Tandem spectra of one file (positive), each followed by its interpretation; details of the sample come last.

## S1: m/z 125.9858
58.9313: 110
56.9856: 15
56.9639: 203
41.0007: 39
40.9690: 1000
Reads as inorganic or metal-containing ion. A better scan would help confirm this. RT = 3.4 min

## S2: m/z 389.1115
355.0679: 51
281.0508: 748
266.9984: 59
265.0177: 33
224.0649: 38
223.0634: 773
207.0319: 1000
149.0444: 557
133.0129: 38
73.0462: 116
Reads as siloxane background ion. RT = 3.5 min

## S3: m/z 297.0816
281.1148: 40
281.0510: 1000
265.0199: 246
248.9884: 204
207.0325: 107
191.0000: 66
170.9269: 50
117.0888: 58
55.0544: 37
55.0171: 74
Reads as siloxane background ion. RT = 3.5 min

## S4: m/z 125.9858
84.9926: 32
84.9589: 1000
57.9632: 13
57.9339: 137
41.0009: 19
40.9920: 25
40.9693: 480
Reads as inorganic or metal-containing ion. A better scan would help confirm this. RT = 3.5 min

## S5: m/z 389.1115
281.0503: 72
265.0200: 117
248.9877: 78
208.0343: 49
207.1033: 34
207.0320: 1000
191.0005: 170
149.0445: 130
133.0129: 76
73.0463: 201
Reads as siloxane background ion. RT = 3.5 min

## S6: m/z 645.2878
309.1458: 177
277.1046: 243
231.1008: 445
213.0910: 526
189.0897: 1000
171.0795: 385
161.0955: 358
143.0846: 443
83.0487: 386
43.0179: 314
Likely formula C32H46O12 ([M+Na]+, ion C32H46NaO12+). Another ion of the same compound would help confirm this. RT = 3.5 min

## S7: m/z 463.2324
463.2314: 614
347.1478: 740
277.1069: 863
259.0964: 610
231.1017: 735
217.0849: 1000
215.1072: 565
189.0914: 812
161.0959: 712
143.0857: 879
Tentative composition C25H35O8+. A better scan would help confirm this. RT = 3.6 min

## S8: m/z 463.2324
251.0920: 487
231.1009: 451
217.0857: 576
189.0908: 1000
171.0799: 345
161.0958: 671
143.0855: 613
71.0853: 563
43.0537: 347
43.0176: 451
Tentative composition C25H35O8+. A better scan would help confirm this. RT = 3.6 min

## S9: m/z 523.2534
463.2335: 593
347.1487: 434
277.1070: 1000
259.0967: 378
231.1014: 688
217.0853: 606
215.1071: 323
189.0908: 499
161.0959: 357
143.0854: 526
Precursor loses C2H4O2 to 463.2335. Fragments: 463.2335 C25H35O8+, 277.1070 C15H17O5+, 231.1014 C14H15O3+, 217.0853 C13H13O3+, 189.0908 C12H13O2+, 143.0854 C11H11+. Likely formula C27H38O10 ([M+H]+, ion C27H39O10+). RT = 3.6 min

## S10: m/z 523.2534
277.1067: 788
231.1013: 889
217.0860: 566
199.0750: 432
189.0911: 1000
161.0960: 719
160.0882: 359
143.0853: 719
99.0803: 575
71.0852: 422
Likely formula C27H38O10 ([M+H]+, ion C27H39O10+). RT = 3.6 min

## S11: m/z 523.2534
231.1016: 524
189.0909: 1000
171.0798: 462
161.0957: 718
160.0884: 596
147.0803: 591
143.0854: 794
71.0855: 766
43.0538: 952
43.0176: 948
Tentative composition C27H39O10+. RT = 3.6 min

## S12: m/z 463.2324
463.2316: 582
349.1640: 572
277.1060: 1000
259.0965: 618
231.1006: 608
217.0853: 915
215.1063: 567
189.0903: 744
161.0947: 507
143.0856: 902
Tentative composition C25H35O8+. A better scan would help confirm this. RT = 3.6 min

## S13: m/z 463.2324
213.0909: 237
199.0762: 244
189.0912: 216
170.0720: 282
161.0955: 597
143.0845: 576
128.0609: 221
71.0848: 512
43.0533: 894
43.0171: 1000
Tentative composition C25H35O8+. A better scan would help confirm this. RT = 3.6 min

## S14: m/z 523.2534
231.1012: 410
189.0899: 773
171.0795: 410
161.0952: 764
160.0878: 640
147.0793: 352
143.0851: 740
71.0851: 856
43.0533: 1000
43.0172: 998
Tentative composition C27H39O10+. RT = 3.6 min

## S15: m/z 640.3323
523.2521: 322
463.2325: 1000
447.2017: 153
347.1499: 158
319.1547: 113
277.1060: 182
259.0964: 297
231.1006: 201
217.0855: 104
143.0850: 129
Likely formula C32H46O12 ([M+NH4]+, ion C32H50NO12+). RT = 3.6 min.
Candidates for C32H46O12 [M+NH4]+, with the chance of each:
- thapsigargicin, CC=C(C)C(=O)OC1C(C)=C2C(C1OC(=O)CCCCC)C(C)(OC(C)=O)CC(OC(=O)CCC)C1(O)C2OC(=O)C1(C)O, p=49%
- other, p=51%

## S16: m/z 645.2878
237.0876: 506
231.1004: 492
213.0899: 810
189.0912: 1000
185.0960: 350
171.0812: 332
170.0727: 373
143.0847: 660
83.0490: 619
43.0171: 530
[M+Na]+ of C32H46O12; a weak lead is thapsigargicin, CC=C(C)C(=O)OC1C(C)=C2C(C1OC(=O)CCCCC)C(C)(OC(C)=O)CC(OC(=O)CCC)C1(O)C2OC(=O)C1(C)O or something close to it. Another ion of the same compound would help confirm this. RT = 3.6 min

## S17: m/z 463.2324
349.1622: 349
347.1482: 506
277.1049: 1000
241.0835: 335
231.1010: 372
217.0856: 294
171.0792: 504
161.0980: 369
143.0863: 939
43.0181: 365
Tentative composition C25H35O8+. A better scan would help confirm this. RT = 3.6 min

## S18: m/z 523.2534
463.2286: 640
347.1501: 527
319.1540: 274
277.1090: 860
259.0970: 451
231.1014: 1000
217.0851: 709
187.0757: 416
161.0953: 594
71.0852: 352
Precursor loses C2H4O2 to 463.2286. Likely formula C27H38O10 ([M+H]+, ion C27H39O10+). RT = 3.6 min

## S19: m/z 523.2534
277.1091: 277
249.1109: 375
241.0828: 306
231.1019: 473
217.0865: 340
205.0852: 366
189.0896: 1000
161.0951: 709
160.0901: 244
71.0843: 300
Likely formula C27H38O10 ([M+H]+, ion C27H39O10+). A better scan would help confirm this. RT = 3.6 min

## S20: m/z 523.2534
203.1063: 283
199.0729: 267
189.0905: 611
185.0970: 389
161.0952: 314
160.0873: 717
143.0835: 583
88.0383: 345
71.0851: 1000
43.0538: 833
Tentative composition C27H39O10+. RT = 3.6 min

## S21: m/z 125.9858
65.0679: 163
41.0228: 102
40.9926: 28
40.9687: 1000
Reads as inorganic or metal-containing ion. A better scan would help confirm this. RT = 3.6 min

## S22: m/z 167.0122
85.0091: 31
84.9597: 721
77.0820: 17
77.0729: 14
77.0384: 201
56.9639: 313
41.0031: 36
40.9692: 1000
Reads as inorganic or metal-containing ion. RT = 3.7 min

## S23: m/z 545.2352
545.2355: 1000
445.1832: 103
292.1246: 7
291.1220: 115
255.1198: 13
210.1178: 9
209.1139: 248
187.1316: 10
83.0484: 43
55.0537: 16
Peaks explained: 291.1220 C16H19O5+, 255.1198 C11H20NaO5+, 209.1139 C10H18NaO3+, 187.1316 C10H19O3+, 83.0484 C5H7O+, 55.0537 C4H7+. [M+Na]+ of C27H38O10, probably Neohelmanthicin C, CC=C(C)C(=O)OC(c1cc(OC)c2c(c1)OCO2)C(C)OC(=O)C(C)(O)C(C)OC(=O)CCCCC. Likely class: Benzodioxoles. RT = 3.7 min.
Candidates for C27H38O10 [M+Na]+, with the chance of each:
- Neohelmanthicin C, CC=C(C)C(=O)OC(c1cc(OC)c2c(c1)OCO2)C(C)OC(=O)C(C)(O)C(C)OC(=O)CCCCC, p=72%
- other, p=28%

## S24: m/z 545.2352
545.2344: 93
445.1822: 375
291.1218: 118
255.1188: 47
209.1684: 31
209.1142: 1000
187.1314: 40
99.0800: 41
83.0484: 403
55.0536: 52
Fragment formulas: 291.1218 C16H19O5+, 209.1142 C10H18NaO3+, 83.0484 C5H7O+, 55.0536 C4H7+. [M+Na]+ of C27H38O10, probably Neohelmanthicin C, CC=C(C)C(=O)OC(c1cc(OC)c2c(c1)OCO2)C(C)OC(=O)C(C)(O)C(C)OC(=O)CCCCC. RT = 3.7 min.
Candidates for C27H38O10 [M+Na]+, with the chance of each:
- Neohelmanthicin C, CC=C(C)C(=O)OC(c1cc(OC)c2c(c1)OCO2)C(C)OC(=O)C(C)(O)C(C)OC(=O)CCCCC, p=73%
- other, p=27%

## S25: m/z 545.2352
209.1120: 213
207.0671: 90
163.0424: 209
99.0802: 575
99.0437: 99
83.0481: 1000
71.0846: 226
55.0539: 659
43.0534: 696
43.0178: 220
Tentatively Neohelmanthicin C, CC=C(C)C(=O)OC(c1cc(OC)c2c(c1)OCO2)C(C)OC(=O)C(C)(O)C(C)OC(=O)CCCCC (C27H38O10, [M+Na]+). RT = 3.8 min.
Candidates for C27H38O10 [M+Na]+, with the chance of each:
- Neohelmanthicin C, CC=C(C)C(=O)OC(c1cc(OC)c2c(c1)OCO2)C(C)OC(=O)C(C)(O)C(C)OC(=O)CCCCC, p=55%
- other, p=45%

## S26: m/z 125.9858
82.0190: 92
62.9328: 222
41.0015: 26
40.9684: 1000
Reads as inorganic or metal-containing ion. A better scan would help confirm this. RT = 3.8 min

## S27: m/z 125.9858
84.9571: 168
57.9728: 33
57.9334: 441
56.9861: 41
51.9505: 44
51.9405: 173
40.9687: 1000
Reads as inorganic or metal-containing ion. A better scan would help confirm this. RT = 3.8 min

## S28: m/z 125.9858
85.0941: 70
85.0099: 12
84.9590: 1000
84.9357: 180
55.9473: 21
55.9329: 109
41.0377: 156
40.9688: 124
Reads as inorganic or metal-containing ion. RT = 3.9 min

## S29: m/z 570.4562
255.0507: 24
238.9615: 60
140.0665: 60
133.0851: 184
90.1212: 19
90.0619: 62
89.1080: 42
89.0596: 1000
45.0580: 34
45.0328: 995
Likely formula C29H60O9 ([M+NH4]+, ion C29H64NO9+). A better scan would help confirm this. RT = 3.9 min.
Candidates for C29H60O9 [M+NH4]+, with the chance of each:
- CCCCCCCCCCCC(C)OCCOCCOCCOCCOCCOCCOCCOCCO, p=23%
- CCCCCCCCCCCCCOCCOCCOCCOCCOCCOCCOCCOCCO, p=13%
- CCCCCCCCCCC(CC)OCCOCCOCCOCCOCCOCCOCCOCCO (in silico), p=3%
- CCCCCCC(CCCCCC)OCCOCCOCCOCCOCCOCCOCCOCCO (in silico), p=3%
- other, p=58%

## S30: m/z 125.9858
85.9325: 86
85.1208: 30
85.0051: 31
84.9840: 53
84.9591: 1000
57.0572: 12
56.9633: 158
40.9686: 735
Reads as inorganic or metal-containing ion. RT = 3.9 min

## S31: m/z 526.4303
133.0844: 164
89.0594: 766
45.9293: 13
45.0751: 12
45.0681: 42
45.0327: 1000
Likely formula C27H56O8 ([M+NH4]+, ion C27H60NO8+). Likely class: Organooxygen compounds. RT = 3.9 min.
Candidates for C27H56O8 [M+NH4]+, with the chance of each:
- CCCCCCCCCCCCCOCCOCCOCCOCCOCCOCCOCCO, p=12%
- other, p=88%

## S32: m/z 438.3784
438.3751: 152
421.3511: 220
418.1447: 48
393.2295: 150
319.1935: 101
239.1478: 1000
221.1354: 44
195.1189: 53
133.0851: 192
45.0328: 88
Precursor loses NH3 to 421.3511. [M+NH4]+ of C23H48O6; a weak lead is 2-[2-[2-[2-(2-tridecoxyethoxy)ethoxy]ethoxy]ethoxy]ethanol, CCCCCCCCCCCCCOCCOCCOCCOCCOCCO or something close to it. A better scan would help confirm this. RT = 4.0 min.
Candidates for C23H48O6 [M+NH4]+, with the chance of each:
- 2-[2-[2-[2-(2-tridecoxyethoxy)ethoxy]ethoxy]ethoxy]ethanol, CCCCCCCCCCCCCOCCOCCOCCOCCOCCO, p=25%
- CCCCCCCCCCCC(C)OCCOCCOCCOCCOCCO (in silico), p=4%
- other, p=71%

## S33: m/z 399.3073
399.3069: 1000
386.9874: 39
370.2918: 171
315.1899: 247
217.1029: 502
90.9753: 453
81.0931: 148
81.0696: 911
Likely formula C21H44O5 ([M+Na]+, ion C21H44NaO5+). Another ion of the same compound would help confirm this. RT = 4.1 min

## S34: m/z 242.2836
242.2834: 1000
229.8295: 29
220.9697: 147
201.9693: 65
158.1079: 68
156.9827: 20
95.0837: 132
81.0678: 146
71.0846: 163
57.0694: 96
Assigned ions: 71.0846 C5H11+, 57.0694 C4H9+. The ion is C16H36N+. RT = 4.1 min

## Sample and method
Sample origin: Thapsia garganica
Preparation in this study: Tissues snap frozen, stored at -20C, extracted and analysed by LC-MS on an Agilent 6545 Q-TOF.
Project: Thapsia Chemical Defense
